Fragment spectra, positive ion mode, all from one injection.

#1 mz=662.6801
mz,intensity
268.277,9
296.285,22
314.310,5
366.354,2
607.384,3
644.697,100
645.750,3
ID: The ion is C44H88NO2+. A better scan would help confirm this. Some main peaks are unassigned, so the spectrum may be mixed. Observed at 3736 s.

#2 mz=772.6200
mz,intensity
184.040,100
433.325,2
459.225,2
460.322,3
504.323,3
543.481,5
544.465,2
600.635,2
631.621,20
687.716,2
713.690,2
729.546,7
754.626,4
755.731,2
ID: A weak lead: PC 36:0, C44H88NO8P, [M+H-H2O]+. Estimated probability 0.55. Observed at 3852 s.
Peak formulas, by exact mass: 184.040 = C11H6NO2+

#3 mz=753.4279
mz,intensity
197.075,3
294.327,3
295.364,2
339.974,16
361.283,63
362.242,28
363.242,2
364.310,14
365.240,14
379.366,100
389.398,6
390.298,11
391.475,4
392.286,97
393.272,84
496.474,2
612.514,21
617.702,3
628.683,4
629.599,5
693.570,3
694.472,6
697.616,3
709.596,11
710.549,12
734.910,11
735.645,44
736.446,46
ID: Ranked ion formulas (unconfirmed): C40H62N2NaO10+ (58% of fragment height). Observed at 3897 s.

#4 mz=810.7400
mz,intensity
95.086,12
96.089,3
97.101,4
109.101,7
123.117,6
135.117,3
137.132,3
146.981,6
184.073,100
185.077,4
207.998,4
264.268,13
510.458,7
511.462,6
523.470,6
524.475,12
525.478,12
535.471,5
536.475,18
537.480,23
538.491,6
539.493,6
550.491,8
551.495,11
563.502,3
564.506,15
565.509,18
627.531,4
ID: Low-mass fragments fit 123.117 C9H15+, 109.101 C8H13+, 95.086 C7H11+. Observed at 4020 s.

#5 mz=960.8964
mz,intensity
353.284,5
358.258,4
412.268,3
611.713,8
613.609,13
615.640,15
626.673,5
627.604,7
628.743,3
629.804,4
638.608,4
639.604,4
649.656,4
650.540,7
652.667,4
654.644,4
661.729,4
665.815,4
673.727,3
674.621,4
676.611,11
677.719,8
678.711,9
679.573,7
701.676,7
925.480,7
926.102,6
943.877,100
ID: Tentative composition C61H118NO6+. A better scan would help confirm this. Observed at 4142 s.

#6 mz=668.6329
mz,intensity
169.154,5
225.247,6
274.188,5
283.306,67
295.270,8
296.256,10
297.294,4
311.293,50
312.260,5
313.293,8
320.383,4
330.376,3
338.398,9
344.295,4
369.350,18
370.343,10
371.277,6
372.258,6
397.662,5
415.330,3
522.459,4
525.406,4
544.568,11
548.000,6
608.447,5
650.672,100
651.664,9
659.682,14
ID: Tentative composition C45H82NO2+. Some main peaks are unassigned, so the spectrum may be mixed. Observed at 4319 s.

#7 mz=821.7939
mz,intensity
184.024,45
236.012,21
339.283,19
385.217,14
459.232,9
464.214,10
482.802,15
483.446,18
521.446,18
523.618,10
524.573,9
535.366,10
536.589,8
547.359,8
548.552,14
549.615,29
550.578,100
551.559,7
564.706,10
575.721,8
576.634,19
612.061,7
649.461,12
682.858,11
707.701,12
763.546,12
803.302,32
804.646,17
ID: Tentative composition C53H105O5+. Another ion of the same compound would help confirm this. Some main peaks are unassigned, so the spectrum may be mixed. Observed at 4411 s.

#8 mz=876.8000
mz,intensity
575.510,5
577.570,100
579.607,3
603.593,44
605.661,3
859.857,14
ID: The ion is C55H106NO6+. A better scan would help confirm this. Observed at 4486 s.

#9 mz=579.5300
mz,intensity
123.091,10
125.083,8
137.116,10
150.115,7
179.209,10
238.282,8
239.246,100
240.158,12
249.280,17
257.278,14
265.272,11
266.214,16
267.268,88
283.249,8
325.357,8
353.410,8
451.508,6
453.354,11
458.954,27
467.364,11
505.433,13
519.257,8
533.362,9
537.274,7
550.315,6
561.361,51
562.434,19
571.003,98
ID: The ion is C37H71O4+. A better scan would help confirm this. Observed at 4765 s.

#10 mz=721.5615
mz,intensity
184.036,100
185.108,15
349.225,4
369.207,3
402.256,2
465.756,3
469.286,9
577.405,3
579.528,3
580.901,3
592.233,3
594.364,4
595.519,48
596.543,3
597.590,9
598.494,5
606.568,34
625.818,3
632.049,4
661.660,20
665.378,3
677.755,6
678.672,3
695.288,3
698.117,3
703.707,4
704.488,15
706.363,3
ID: Ranked ion formulas (unconfirmed): C42H78N2O5P+ (58% of fragment height). Observed at 4768 s.

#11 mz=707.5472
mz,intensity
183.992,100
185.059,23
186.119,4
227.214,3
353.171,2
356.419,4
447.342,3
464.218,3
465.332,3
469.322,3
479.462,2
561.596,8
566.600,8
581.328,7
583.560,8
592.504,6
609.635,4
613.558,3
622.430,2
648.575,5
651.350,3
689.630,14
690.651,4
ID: Ranked ion formulas (unconfirmed): C39H81O6P2+ (52% of fragment height). Observed at 4821 s.

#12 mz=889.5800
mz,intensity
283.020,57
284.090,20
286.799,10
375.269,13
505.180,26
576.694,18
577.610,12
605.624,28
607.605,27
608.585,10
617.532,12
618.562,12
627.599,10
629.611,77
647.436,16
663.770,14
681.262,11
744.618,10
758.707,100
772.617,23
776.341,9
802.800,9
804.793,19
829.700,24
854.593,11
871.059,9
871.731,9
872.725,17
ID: Tentative composition C47H86O13P+. Another ion of the same compound would help confirm this. Observed at 5194 s.

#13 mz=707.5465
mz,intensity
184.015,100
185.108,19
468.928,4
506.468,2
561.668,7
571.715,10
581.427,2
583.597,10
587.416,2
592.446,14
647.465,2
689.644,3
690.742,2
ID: Ranked ion formulas (unconfirmed): C41H76N2O5P+ (50% of fragment height). Observed at 5401 s.

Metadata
Organism: Homo sapiens
Mass spectrometer: LTQ Orbitrap Velos
Preparation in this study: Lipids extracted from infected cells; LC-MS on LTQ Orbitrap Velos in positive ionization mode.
Run details: treatment: icSARS-CoV infection; dose: MOI 5; material: cells; method: lipidomics, positive ionization, LTQ Orbitrap Velos; strain: 2B4; time: 60 h post-infection
Dataset: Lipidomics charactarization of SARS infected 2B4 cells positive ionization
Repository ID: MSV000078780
